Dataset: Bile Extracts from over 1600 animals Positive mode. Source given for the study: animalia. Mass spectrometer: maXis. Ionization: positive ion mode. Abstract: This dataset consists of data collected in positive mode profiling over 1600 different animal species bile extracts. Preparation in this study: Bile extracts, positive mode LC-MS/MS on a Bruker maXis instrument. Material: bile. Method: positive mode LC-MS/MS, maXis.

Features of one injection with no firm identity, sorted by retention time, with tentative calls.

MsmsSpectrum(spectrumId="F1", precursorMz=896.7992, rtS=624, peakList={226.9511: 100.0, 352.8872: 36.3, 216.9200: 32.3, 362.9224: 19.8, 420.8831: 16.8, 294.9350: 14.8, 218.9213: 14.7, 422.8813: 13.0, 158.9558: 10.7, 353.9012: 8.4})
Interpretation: Probably not a sample metabolite as such: salt cluster ion, C12H12O24ClNa14+. This scan alone may not settle the call.

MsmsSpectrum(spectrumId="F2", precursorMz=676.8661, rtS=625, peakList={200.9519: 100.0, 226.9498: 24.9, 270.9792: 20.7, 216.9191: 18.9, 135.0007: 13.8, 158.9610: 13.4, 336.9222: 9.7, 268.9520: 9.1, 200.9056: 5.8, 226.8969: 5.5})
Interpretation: Reads as inorganic or metal-containing ion.

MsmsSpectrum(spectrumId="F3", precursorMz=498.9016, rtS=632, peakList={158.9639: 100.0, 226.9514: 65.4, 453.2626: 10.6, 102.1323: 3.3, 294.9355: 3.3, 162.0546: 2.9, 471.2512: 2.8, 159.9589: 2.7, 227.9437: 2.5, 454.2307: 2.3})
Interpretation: Reads as inorganic or metal-containing ion.

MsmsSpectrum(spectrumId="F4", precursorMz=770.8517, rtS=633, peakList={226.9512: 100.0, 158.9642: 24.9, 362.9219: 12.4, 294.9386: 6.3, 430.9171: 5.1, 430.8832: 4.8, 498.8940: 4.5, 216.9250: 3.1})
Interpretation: Probably not a sample metabolite as such: salt cluster ion, C11H7O18F6Na10+.

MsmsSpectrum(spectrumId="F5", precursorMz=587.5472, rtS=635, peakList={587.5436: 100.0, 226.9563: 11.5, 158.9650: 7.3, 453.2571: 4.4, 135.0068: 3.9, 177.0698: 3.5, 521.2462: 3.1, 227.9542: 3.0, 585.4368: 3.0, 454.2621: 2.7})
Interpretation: Reads as inorganic or metal-containing ion. This scan alone may not settle the call.

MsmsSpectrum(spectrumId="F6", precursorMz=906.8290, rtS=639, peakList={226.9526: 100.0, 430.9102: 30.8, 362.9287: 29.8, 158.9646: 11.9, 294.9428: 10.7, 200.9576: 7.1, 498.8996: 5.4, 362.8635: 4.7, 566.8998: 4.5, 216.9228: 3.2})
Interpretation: Probably not a sample metabolite as such: salt cluster ion, C13H13O26Na14+.

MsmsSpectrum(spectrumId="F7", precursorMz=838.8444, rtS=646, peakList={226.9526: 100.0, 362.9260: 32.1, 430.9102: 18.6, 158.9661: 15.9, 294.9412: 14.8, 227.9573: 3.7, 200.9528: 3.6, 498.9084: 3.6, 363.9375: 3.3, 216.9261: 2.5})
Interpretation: Probably not a sample metabolite as such: salt cluster ion, C12H8O20F6Na11+.

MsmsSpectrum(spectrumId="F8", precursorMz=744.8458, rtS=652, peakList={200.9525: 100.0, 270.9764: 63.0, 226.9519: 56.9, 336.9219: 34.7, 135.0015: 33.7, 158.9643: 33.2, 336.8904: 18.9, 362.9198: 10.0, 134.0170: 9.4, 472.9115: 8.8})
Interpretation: Probably not a sample metabolite as such: salt cluster ion, C9H11N2O22Na9K+.

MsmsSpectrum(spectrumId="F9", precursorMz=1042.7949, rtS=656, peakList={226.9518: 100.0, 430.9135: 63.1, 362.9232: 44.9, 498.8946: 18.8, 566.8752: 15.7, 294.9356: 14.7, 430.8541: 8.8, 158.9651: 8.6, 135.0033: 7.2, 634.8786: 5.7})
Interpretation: Tentative composition C64H109NNaO8+. Another ion of the same compound would help confirm this. Much of the strong signal is not assigned to this ion.

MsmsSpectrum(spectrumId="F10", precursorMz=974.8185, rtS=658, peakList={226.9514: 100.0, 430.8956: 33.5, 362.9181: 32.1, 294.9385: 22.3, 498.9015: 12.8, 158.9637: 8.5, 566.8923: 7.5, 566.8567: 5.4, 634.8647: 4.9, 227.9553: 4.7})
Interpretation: Tentative composition C63H108NO6+. This scan alone may not settle the call. Much of the strong signal is not assigned to this ion.

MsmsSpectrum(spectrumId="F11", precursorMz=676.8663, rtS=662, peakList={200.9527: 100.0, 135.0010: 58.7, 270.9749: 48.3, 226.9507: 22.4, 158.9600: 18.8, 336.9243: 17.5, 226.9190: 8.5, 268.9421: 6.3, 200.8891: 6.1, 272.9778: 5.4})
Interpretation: Reads as inorganic or metal-containing ion.

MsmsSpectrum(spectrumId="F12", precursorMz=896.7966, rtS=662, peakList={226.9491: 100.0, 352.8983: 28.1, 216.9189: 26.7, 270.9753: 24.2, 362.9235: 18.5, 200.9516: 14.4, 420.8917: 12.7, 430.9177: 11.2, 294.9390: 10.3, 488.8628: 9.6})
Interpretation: Probably not a sample metabolite as such: salt cluster ion, C12H12O24ClNa14+. This scan alone may not settle the call.

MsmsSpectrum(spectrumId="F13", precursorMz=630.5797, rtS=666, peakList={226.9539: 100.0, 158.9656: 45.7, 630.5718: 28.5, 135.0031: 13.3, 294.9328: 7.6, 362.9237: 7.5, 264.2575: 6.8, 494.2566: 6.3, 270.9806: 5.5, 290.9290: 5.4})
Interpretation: Tentative composition C39H77NNaO3+. This scan alone may not settle the call. Much of the strong signal is not assigned to this ion.

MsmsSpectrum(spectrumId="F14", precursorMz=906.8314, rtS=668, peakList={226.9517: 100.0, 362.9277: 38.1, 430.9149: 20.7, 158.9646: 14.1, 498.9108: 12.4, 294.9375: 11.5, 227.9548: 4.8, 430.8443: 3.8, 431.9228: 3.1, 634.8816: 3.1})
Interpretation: Probably not a sample metabolite as such: salt cluster ion, C13H13O26Na14+. This scan alone may not settle the call.

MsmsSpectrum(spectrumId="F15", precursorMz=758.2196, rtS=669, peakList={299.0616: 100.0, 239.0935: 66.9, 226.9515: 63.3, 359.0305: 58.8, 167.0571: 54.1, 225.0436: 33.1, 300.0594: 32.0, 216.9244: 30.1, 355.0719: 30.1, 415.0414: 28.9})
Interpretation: Reads as siloxane background ion. This scan alone may not settle the call.

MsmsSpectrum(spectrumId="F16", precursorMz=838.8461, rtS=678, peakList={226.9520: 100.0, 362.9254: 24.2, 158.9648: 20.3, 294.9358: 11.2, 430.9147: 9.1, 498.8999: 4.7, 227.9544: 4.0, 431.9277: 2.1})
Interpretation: Probably not a sample metabolite as such: salt cluster ion, C12H8O20F6Na11+.

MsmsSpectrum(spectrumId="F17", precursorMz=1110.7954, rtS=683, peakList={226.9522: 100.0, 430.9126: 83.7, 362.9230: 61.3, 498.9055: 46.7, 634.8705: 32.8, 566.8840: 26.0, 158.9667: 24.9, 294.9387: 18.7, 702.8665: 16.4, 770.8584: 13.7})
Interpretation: Probably not a sample metabolite as such: salt cluster ion, C16H12O28F6Na15+.

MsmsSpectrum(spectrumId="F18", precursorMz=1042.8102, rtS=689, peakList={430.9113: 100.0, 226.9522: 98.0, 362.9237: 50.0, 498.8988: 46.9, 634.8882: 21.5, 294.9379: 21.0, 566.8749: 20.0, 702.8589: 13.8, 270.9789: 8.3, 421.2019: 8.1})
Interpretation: Probably not a sample metabolite as such: salt cluster ion, C15H13O28F3Na15+.

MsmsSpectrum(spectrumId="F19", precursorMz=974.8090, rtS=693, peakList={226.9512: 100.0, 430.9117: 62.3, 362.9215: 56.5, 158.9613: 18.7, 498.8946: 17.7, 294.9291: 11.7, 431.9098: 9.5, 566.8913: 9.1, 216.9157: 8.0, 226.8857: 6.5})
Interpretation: Tentative composition C63H108NO6+. This scan alone may not settle the call. Much of the strong signal is not assigned to this ion.

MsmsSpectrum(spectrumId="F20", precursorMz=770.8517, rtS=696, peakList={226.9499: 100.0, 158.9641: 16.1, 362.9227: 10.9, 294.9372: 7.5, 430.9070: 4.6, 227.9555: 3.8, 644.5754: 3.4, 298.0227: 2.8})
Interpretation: Probably not a sample metabolite as such: salt cluster ion, C11H7O18F6Na10+.

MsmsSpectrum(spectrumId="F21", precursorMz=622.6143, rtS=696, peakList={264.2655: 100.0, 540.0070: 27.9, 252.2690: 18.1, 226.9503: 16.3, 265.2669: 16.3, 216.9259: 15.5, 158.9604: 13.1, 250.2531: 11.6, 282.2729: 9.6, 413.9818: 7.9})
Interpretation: Tentative composition C40H80NO3+. Much of the strong signal is not assigned to this ion.

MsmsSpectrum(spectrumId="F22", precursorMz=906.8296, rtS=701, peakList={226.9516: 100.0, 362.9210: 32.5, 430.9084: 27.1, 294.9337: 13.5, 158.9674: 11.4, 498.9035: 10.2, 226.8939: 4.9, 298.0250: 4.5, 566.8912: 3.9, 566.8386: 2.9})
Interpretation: Probably not a sample metabolite as such: salt cluster ion, C13H13O26Na14+.

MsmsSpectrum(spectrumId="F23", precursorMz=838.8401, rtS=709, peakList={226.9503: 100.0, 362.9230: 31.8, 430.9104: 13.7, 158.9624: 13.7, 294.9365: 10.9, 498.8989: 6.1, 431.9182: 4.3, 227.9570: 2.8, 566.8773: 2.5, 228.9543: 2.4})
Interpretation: Probably not a sample metabolite as such: salt cluster ion, C12H8O20F6Na11+.

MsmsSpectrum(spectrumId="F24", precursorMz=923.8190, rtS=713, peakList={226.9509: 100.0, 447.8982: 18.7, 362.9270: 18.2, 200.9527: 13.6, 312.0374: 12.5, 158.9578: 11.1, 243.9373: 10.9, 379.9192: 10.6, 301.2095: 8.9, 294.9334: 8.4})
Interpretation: Probably not a sample metabolite as such: salt cluster ion, C13H16NO24Na12K2+. This scan alone may not settle the call.

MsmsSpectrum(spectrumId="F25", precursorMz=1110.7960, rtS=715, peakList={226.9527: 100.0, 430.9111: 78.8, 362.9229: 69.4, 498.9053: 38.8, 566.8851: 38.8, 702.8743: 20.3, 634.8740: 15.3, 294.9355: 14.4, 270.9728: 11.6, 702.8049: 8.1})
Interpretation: Probably not a sample metabolite as such: salt cluster ion, C16H12O28F6Na15+.

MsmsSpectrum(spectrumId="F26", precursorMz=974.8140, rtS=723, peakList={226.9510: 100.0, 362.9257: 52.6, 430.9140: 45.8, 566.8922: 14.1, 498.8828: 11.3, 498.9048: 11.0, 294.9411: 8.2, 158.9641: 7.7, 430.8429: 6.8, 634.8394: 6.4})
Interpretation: Probably not a sample metabolite as such: salt cluster ion, C14H14O28Na15+.

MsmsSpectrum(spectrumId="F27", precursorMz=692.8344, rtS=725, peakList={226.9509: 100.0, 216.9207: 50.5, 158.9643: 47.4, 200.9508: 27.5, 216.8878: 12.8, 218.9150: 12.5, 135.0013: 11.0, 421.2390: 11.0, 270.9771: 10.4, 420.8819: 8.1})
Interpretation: Reads as inorganic or metal-containing ion.

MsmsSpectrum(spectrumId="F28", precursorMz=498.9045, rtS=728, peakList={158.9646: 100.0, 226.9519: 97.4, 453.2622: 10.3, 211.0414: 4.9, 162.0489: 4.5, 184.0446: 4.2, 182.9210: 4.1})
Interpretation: Reads as inorganic or metal-containing ion.

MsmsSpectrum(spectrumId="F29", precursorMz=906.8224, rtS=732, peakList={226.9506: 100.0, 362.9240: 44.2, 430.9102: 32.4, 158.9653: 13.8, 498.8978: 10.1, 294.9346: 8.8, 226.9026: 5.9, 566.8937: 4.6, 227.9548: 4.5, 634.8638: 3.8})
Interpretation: Probably not a sample metabolite as such: salt cluster ion, C13H13O26Na14+.

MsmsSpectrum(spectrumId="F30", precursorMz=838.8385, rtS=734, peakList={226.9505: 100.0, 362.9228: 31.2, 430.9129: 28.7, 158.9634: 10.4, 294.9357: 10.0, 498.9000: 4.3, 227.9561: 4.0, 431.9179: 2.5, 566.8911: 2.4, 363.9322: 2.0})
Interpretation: Probably not a sample metabolite as such: salt cluster ion, C12H8O20F6Na11+.
